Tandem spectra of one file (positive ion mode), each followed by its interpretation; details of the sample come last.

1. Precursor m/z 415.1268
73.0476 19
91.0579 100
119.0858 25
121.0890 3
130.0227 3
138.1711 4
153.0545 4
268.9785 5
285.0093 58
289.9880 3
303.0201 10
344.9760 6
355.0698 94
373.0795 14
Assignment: Likely siloxane background ion. Confidence 0.95. It comes off at 1.6 min.

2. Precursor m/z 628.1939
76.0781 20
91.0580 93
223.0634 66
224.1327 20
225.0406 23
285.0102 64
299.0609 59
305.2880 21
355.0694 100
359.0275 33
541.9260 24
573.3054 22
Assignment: Likely siloxane background ion. Confidence 0.95. It comes off at 1.5 min.

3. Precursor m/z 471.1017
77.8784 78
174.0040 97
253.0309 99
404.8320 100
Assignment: Likely siloxane background ion. A better scan would help confirm this. Confidence 0.93. It comes off at 1.6 min.

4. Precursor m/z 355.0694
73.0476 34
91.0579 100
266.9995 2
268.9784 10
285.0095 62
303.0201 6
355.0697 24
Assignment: Likely siloxane background ion. Confidence 0.95. It comes off at 1.6 min.

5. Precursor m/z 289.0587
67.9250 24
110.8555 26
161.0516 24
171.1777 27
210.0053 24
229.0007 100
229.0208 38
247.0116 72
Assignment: Best ion formula, uncertain: C11H14ClN2O5+. A better scan would help confirm this. Confidence 0.79. It comes off at 1.6 min.
Peak assignments: 247.0116 C8H8ClN2O5+ | 229.0007 C8H6ClN2O4+

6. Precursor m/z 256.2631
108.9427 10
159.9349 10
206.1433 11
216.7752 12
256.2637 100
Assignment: Best ion formula, uncertain: C16H34NO+. It comes off at 1.6 min.

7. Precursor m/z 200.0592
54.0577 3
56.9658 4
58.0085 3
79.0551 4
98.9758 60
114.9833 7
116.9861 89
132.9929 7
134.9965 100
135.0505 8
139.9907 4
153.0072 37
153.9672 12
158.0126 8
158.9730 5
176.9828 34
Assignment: Reads as calcium adduct ion (CaC8H13N2Na+). Confidence 0.68. It comes off at 1.6 min.

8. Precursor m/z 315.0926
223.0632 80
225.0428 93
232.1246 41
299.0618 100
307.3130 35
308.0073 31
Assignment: Likely siloxane background ion. Confidence 0.95. It comes off at 1.6 min.

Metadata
Sample origin: Homo sapiens
Instrument: Thermo Scientific Q Exactive Orbitrap
Sample metadata: method: lipidomics positive mode; clinical group: secondary progressive multiple sclerosis; material: cerebrospinal fluid; time: 1 month after transplantation; treatment: intracerebroventricular transplantation of allogeneic neural stem cells; time group: FU1
Dataset: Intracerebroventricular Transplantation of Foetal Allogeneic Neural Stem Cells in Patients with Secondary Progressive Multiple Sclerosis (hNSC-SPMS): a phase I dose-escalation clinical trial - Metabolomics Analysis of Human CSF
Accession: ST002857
